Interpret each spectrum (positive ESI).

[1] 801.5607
- m/z 184.0170 intensiteit 3
- m/z 203.1310 intensiteit 7
- m/z 219.1219 intensiteit 100
- m/z 536.6566 intensiteit 2
- m/z 548.4237 intensiteit 4 "C35H54N3O2+"
- m/z 549.4596 intensiteit 3
- m/z 560.1769 intensiteit 4
- m/z 728.4249 intensiteit 9
- m/z 765.9709 intensiteit 2
- m/z 782.7664 intensiteit 8
- m/z 783.9537 intensiteit 26
- m/z 784.6403 intensiteit 19
Assignment: [M+NH4]+ of C48H69N3O6; best candidate, uncertain: Irganox 3114, CC(C)(C)c1cc(Cn2c(=O)n(Cc3cc(C(C)(C)C)c(O)c(C(C)(C)C)c3)c(=O)n(Cc3cc(C(C)(C)C)c(O)c(C(C)(C)C)c3)c2=O)cc(C(C)(C)C)c1O. A better scan would help confirm this. tR 73.9 min.
Chance of each structure for C48H69N3O6 [M+NH4]+: Irganox 3114, CC(C)(C)c1cc(Cn2c(=O)n(Cc3cc(C(C)(C)C)c(O)c(C(C)(C)C)c3)c(=O)n(Cc3cc(C(C)(C)C)c(O)c(C(C)(C)C)c3)c2=O)cc(C(C)(C)C)c1O (0.70) | other (0.30)

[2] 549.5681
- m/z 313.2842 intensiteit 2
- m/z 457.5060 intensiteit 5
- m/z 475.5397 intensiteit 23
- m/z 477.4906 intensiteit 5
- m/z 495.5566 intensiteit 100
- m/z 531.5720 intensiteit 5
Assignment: Candidate ion formulas, none certain: C37H73O2+ (score 0.17, explains 28%). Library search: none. tR 72.5 min.

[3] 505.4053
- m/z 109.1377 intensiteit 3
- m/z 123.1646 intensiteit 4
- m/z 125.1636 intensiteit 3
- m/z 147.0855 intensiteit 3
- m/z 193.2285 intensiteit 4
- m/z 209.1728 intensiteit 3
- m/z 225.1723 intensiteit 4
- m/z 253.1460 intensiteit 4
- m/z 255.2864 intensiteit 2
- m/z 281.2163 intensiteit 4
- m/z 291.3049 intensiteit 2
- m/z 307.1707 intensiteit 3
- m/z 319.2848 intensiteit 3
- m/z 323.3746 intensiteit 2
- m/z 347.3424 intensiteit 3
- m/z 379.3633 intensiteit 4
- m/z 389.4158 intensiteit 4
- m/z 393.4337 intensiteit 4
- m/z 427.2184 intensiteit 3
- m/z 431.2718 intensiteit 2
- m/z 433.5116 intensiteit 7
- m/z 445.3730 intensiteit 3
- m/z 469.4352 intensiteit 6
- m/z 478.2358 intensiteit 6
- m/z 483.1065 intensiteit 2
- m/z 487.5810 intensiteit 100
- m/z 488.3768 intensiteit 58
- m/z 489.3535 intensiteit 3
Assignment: Tentative composition C30H53N2O4+. A better scan would help confirm this. tR 74.0 min.

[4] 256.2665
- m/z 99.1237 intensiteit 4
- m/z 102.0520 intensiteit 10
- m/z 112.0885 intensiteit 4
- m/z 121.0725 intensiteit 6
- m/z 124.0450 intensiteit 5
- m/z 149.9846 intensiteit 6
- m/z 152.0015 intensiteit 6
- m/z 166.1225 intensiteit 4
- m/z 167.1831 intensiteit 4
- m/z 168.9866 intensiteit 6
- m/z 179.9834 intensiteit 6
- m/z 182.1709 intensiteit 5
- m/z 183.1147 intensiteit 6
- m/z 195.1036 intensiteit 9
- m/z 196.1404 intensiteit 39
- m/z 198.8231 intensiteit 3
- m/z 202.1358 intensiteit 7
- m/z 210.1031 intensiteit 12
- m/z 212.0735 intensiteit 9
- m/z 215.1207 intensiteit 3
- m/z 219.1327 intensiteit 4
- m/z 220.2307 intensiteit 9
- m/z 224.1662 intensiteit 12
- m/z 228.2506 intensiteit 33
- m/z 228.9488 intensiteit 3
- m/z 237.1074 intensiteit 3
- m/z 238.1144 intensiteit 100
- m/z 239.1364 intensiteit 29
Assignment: Tentative composition C16H34NO+. A better scan would help confirm this. Some main peaks are unassigned, so the spectrum may be mixed. tR 73.4 min.

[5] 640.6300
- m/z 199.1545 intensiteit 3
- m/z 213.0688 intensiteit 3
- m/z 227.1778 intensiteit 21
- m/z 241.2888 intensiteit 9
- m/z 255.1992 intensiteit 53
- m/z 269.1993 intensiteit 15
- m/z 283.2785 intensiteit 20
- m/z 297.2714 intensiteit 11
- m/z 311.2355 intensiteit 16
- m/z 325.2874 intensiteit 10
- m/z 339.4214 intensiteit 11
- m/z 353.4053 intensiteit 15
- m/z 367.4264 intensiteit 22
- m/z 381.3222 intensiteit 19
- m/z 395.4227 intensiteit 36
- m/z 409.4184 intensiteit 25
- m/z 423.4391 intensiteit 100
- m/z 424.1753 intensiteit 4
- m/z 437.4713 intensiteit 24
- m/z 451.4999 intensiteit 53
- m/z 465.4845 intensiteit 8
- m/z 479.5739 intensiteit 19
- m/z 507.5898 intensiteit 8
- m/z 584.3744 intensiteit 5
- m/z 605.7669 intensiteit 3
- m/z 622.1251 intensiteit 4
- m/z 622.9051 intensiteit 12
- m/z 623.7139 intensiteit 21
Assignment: Tentative composition C40H82NO4+. A better scan would help confirm this. tR 73.1 min.

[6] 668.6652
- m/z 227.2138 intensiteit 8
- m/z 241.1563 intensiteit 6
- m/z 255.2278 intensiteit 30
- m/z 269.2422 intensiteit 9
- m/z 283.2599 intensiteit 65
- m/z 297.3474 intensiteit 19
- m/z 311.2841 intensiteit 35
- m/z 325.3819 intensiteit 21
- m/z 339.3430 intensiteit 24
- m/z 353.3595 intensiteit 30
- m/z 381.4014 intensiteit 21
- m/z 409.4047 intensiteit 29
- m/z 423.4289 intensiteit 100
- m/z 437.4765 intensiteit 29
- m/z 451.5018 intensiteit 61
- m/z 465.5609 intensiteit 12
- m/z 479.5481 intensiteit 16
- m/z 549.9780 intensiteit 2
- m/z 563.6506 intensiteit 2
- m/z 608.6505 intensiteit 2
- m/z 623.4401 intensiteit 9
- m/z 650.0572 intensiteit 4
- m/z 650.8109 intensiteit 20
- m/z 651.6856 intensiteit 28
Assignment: Tentative composition C42H86NO4+. A better scan would help confirm this. tR 73.9 min.

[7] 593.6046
- m/z 309.3301 intensiteit 16 "C20H41N2+"
- m/z 310.3141 intensiteit 100 "C20H40NO+"
- m/z 327.3407 intensiteit 14 "C20H43N2O+"
Assignment: Likely CCCCCCCCCCCCCCCCCC(=O)NCCNC(=O)CCCCCCCCCCCCCCCCC or a close isomer (C38H76N2O2, [M+H]+). tR 72.3 min.
Chance of each structure for C38H76N2O2 [M+H]+: CCCCCCCCCCCCCCCCCC(=O)NCCNC(=O)CCCCCCCCCCCCCCCCC (0.75) | other (0.25)

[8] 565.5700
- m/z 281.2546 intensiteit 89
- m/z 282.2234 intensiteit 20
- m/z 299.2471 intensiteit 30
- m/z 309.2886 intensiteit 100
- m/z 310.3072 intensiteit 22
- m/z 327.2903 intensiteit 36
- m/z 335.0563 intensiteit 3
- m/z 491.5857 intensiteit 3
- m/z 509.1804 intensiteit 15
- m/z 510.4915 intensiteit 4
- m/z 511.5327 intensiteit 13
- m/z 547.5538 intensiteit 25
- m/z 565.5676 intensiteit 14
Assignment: The ion is C36H73N2O2+. A better scan would help confirm this. tR 73.2 min.

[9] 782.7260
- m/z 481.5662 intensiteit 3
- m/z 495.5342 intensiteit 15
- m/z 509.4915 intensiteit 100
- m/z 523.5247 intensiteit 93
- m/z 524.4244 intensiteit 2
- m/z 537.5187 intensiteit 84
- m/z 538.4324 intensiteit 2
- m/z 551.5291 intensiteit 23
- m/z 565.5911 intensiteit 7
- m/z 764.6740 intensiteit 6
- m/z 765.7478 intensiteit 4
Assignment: The ion is C48H96NO6+. A better scan would help confirm this. tR 73.7 min.

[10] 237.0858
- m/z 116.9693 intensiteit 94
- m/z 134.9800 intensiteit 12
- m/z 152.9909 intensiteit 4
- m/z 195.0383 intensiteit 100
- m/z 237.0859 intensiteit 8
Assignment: Likely calcium adduct ion: CaC8H21O3S+. tR 73.0 min.

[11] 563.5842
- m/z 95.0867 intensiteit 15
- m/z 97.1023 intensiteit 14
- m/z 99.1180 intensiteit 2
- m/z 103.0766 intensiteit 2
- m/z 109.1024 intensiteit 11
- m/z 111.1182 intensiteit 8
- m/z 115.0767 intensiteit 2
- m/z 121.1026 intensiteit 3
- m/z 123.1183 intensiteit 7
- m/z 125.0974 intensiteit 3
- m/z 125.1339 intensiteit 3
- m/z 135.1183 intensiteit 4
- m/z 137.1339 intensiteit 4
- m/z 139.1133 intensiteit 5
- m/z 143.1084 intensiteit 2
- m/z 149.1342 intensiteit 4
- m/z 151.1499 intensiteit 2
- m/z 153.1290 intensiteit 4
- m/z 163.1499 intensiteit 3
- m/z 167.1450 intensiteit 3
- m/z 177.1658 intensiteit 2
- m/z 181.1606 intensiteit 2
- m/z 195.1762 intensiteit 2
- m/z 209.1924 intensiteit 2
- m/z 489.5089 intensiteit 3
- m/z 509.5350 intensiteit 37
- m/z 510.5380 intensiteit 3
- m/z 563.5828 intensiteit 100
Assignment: Small ions: 125.1339 C9H17+, 111.1182 C8H15+, 97.1023 C7H13+. Candidate ion formulas, none certain: C38H75O2+ (score 0.43, explains 100%). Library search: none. tR 73.0 min.

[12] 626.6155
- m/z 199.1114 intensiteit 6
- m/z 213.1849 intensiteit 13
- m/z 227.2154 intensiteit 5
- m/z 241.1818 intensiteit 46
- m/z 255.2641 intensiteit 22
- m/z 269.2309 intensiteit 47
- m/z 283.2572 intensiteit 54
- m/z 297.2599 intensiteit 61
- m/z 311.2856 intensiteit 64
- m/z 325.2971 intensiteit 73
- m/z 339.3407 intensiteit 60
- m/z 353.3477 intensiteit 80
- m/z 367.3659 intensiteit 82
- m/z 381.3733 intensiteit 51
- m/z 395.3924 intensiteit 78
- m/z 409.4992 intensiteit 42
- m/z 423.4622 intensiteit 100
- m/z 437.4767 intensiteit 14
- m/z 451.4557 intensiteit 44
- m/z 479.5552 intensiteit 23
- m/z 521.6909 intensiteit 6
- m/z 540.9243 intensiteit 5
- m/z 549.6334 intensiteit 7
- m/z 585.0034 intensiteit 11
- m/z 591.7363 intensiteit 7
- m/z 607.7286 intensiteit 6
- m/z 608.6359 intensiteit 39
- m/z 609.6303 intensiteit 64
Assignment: Likely inorganic or metal-containing ion. A better scan would help confirm this. tR 72.6 min.

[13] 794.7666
- m/z 283.3294 intensiteit 9
- m/z 311.2799 intensiteit 21 "C23H35+"
- m/z 325.3349 intensiteit 21
- m/z 353.3392 intensiteit 24
- m/z 395.4082 intensiteit 28
- m/z 423.4711 intensiteit 32
- m/z 437.4622 intensiteit 24
- m/z 451.5278 intensiteit 26 "C32H67+"
- m/z 465.4459 intensiteit 34
- m/z 479.5347 intensiteit 38
- m/z 493.5301 intensiteit 49
- m/z 495.5106 intensiteit 24
- m/z 507.5828 intensiteit 26
- m/z 509.5219 intensiteit 10
- m/z 521.5662 intensiteit 99 "C36H73O+"
- m/z 522.5574 intensiteit 41
- m/z 523.5182 intensiteit 100 "C34H67O3+"
- m/z 535.6443 intensiteit 31
- m/z 536.5701 intensiteit 7
- m/z 537.5812 intensiteit 16
- m/z 549.5591 intensiteit 57
- m/z 550.5671 intensiteit 9 "C36H72NO2+"
- m/z 551.5641 intensiteit 25
- m/z 563.6549 intensiteit 7 "C40H83+"
- m/z 577.6204 intensiteit 13
- m/z 653.6078 intensiteit 8 "C41H81O5+"
- m/z 777.0765 intensiteit 32
- m/z 777.8242 intensiteit 83
Assignment: Tentative composition C50H100NO5+. tR 72.9 min.

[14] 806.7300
- m/z 507.4525 intensiteit 9
- m/z 509.4425 intensiteit 12
- m/z 521.4845 intensiteit 18
- m/z 533.5649 intensiteit 10
- m/z 535.5090 intensiteit 100 "C35H67O3+"
- m/z 536.1799 intensiteit 3
- m/z 537.4009 intensiteit 2
- m/z 547.4702 intensiteit 13
- m/z 549.5398 intensiteit 30
- m/z 561.5583 intensiteit 8
- m/z 563.5466 intensiteit 11 "C37H71O3+"
- m/z 575.6305 intensiteit 2
- m/z 771.7625 intensiteit 4
- m/z 788.8171 intensiteit 4
- m/z 789.7913 intensiteit 19
- m/z 806.7352 intensiteit 4 "C50H96NO6+ (precursor)"
Assignment: Tentative composition C50H96NO6+. tR 73.4 min.

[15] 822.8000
- m/z 95.0866 intensiteit 30 "C7H11+"
- m/z 97.1022 intensiteit 22 "C7H13+"
- m/z 109.1022 intensiteit 25 "C8H13+"
- m/z 111.1180 intensiteit 12 "C8H15+"
- m/z 121.1024 intensiteit 25 "C9H13+"
- m/z 123.1181 intensiteit 23 "C9H15+"
- m/z 135.1179 intensiteit 20 "C10H15+"
- m/z 137.1335 intensiteit 13 "C10H17+"
- m/z 149.1339 intensiteit 10 "C11H17+"
- m/z 184.0753 intensiteit 22
- m/z 219.2127 intensiteit 13 "C16H27+"
- m/z 237.2236 intensiteit 13 "C16H29O+"
- m/z 239.2389 intensiteit 15 "C16H31O+"
- m/z 313.2765 intensiteit 18 "C19H37O3+"
- m/z 423.4239 intensiteit 13 "C28H55O2+"
- m/z 521.4565 intensiteit 8
- m/z 522.4649 intensiteit 21
- m/z 523.4739 intensiteit 50 "C33H63O4+"
- m/z 535.4789 intensiteit 11
- m/z 537.4841 intensiteit 9
- m/z 548.4821 intensiteit 19
- m/z 549.4919 intensiteit 100
- m/z 550.4966 intensiteit 51
- m/z 551.5033 intensiteit 97 "C35H67O4+"
- m/z 563.5057 intensiteit 18
- m/z 576.5110 intensiteit 17
- m/z 577.5212 intensiteit 41
- m/z 822.8110 intensiteit 12
Assignment: Tentative composition C52H104NO5+. A better scan would help confirm this. tR 73.6 min.

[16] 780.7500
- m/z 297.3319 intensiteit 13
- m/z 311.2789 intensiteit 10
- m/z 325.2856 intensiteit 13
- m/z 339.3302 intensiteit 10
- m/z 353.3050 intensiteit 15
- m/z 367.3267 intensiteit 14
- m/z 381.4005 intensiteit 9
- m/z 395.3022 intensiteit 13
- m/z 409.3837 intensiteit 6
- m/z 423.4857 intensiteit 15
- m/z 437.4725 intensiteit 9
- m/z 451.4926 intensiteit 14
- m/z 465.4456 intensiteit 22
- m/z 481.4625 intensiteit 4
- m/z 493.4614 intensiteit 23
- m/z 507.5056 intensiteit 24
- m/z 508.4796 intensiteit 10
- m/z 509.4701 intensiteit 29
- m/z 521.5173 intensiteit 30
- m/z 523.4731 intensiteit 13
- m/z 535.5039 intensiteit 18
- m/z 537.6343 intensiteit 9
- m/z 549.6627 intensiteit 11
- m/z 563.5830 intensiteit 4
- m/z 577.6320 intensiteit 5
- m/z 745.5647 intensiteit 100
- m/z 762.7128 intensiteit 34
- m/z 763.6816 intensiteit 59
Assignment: Tentative composition C49H98NO5+. tR 72.6 min.

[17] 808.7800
- m/z 297.3029 intensiteit 11
- m/z 311.2874 intensiteit 9
- m/z 325.3107 intensiteit 22 "C21H41O2+"
- m/z 339.3442 intensiteit 14
- m/z 353.3438 intensiteit 37 "C23H45O2+"
- m/z 367.3510 intensiteit 24
- m/z 381.3887 intensiteit 27
- m/z 395.3925 intensiteit 28 "C26H51O2+"
- m/z 409.4323 intensiteit 18
- m/z 423.4775 intensiteit 43
- m/z 437.3720 intensiteit 22
- m/z 451.4345 intensiteit 36
- m/z 465.4516 intensiteit 30
- m/z 493.5041 intensiteit 52 "C33H65O2+"
- m/z 507.5430 intensiteit 26
- m/z 509.5179 intensiteit 20
- m/z 521.4991 intensiteit 52 "C34H65O3+"
- m/z 523.5563 intensiteit 16 "C35H71O2+"
- m/z 535.4932 intensiteit 59
- m/z 536.5344 intensiteit 37
- m/z 537.5475 intensiteit 100
- m/z 549.5697 intensiteit 53 "C37H73O2+"
- m/z 551.6337 intensiteit 17
- m/z 563.6149 intensiteit 16 "C39H79O+"
- m/z 565.5585 intensiteit 9 "C37H73O3+"
- m/z 577.6976 intensiteit 11
- m/z 790.5443 intensiteit 15
- m/z 791.7065 intensiteit 83
Assignment: Tentative composition C51H102NO5+. tR 73.3 min.

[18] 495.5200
- m/z 93.0709 intensiteit 29 "C7H9+"
- m/z 95.0866 intensiteit 99 "C7H11+"
- m/z 97.0659 intensiteit 39 "C6H9O+"
- m/z 97.1022 intensiteit 100 "C7H13+"
- m/z 101.0608 intensiteit 25 "C5H9O2+"
- m/z 103.0764 intensiteit 87 "C5H11O2+"
- m/z 107.0867 intensiteit 43 "C8H11+"
- m/z 109.1023 intensiteit 70 "C8H13+"
- m/z 111.0816 intensiteit 37 "C7H11O+"
- m/z 111.1180 intensiteit 44 "C8H15+"
- m/z 115.0767 intensiteit 18 "C6H11O2+"
- m/z 117.0922 intensiteit 40 "C6H13O2+"
- m/z 121.1024 intensiteit 60 "C9H13+"
- m/z 123.1181 intensiteit 35 "C9H15+"
- m/z 125.0973 intensiteit 51 "C8H13O+"
- m/z 131.1082 intensiteit 21 "C7H15O2+"
- m/z 135.1181 intensiteit 72 "C10H15+"
- m/z 139.1130 intensiteit 56 "C9H15O+"
- m/z 149.1339 intensiteit 56 "C11H17+"
- m/z 153.1287 intensiteit 40 "C10H17O+"
- m/z 163.1498 intensiteit 43 "C12H19+"
- m/z 167.1449 intensiteit 29 "C11H19O+"
- m/z 177.1656 intensiteit 28 "C13H21+"
- m/z 191.1816 intensiteit 20 "C14H23+"
- m/z 201.1866 intensiteit 19 "C12H25O2+"
- m/z 215.2023 intensiteit 17 "C13H27O2+"
- m/z 383.1446 intensiteit 37
- m/z 439.2072 intensiteit 50
Assignment: Tentative composition C33H67O2+. tR 72.6 min.

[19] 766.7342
- m/z 283.2368 intensiteit 19
- m/z 297.2482 intensiteit 14
- m/z 311.2491 intensiteit 44
- m/z 325.2913 intensiteit 19 "C24H37+"
- m/z 339.3528 intensiteit 23
- m/z 353.3301 intensiteit 29
- m/z 367.3280 intensiteit 36
- m/z 381.3704 intensiteit 16
- m/z 395.3811 intensiteit 18
- m/z 409.4529 intensiteit 15
- m/z 423.4951 intensiteit 18 "C30H63+"
- m/z 437.4123 intensiteit 37
- m/z 451.4947 intensiteit 39 "C31H63O+"
- m/z 465.4353 intensiteit 47 "C30H57O3+"
- m/z 479.4557 intensiteit 30 "C31H59O3+"
- m/z 493.4656 intensiteit 74 "C32H61O3+"
- m/z 494.4583 intensiteit 14 "C31H60NO3+"
- m/z 495.4643 intensiteit 42
- m/z 507.5031 intensiteit 39
- m/z 521.4896 intensiteit 71
- m/z 522.4963 intensiteit 14 "C33H64NO3+"
- m/z 523.4861 intensiteit 18
- m/z 535.5297 intensiteit 22
- m/z 549.5249 intensiteit 29 "C36H69O3+"
- m/z 625.5417 intensiteit 9
- m/z 748.9982 intensiteit 53
- m/z 749.7166 intensiteit 100 "C48H93O5+ loss of NH3"
- m/z 766.7399 intensiteit 32 "C48H96NO5+ (precursor)"
Assignment: Tentative composition C48H96NO5+. tR 72.2 min.

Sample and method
Organism or sample type: Mus musculus
MS platform: LTQ Orbitrap Velos
Preparation in this study: Lipid extraction from about 2x10^5 dendritic cells; LC-MS in positive ion mode on an LTQ Orbitrap Velos.
Sample: material: dendritic cells; method: lipidomics, positive mode, LTQ Orbitrap Velos; treatment: West Nile virus wild type (WNV-NY); time: 4 h
Project: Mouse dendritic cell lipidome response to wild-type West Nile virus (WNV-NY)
Keywords: omics, proteomics, West Nile virus
